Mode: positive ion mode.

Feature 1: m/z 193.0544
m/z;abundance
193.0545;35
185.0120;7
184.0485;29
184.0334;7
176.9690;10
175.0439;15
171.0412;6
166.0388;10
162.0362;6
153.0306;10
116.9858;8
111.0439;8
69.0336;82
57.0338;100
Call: Mass differences fit H2O to 175.0439. Low-mass fragments fit 69.0336 C4H5O+, 57.0338 C3H5O+. Formula: undetermined. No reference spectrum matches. tR 1.9 min.

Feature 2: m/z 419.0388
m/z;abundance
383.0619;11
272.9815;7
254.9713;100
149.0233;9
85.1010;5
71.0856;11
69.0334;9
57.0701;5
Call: Mass differences fit HCl to 383.0619. Low-mass fragments fit 71.0856 C5H11+, 69.0334 C4H5O+. Formula: undetermined. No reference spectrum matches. tR 1.9 min.

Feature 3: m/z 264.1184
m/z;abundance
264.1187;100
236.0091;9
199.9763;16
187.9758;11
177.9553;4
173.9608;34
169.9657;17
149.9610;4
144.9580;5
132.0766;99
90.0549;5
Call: Tentative composition C9H18N3O6+. tR 1.9 min.
Peaks:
- 90.0549 = C3H8NO2+
- 132.0766 = C4H10N3O2+
- 264.1187 = precursor
Candidates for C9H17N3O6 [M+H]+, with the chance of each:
- Creatine riboside, CN(CC(=O)O)C(N)=NC1OC(CO)C(O)C1O, p=13%
- CN(CC(=O)OC(C=O)C(O)C(O)CO)C(=N)N, p=4%
- other, p=83%

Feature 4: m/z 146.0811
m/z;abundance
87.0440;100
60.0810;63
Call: Ion C6H12NO3+, likely [M+H]+ of C6H11NO3; structure open. tR 1.9 min.
Peaks:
- 60.0810 = C3H10N+ loss of C3H2O3
- 87.0440 = C4H7O2+ loss of C2H5NO

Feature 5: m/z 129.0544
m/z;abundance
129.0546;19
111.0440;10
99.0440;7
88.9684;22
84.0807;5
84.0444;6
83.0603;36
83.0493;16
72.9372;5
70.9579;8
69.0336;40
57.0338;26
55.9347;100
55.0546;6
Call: The ion is C6H9O3+. tR 2.0 min.

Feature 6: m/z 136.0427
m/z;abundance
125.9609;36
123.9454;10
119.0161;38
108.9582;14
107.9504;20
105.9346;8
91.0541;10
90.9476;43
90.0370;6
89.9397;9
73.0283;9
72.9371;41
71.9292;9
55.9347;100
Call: The ion is C4H10NO2S+. A better scan would help confirm this. Much of the strong signal is not assigned to this ion. tR 2.0 min.

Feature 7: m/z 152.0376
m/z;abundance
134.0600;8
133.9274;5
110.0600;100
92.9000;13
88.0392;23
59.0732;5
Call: Low-mass fragments fit 88.0392 C3H6NO2+. Formula: undetermined. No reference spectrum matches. tR 2.0 min.

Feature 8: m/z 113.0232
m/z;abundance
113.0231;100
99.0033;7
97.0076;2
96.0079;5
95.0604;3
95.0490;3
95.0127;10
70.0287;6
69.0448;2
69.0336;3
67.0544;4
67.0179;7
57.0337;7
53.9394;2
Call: The ion is C5H5O3+. A better scan would help confirm this. tR 2.0 min.

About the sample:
Sample origin: Homo sapiens
Material: plasma (reference material SRM 1950)
Method: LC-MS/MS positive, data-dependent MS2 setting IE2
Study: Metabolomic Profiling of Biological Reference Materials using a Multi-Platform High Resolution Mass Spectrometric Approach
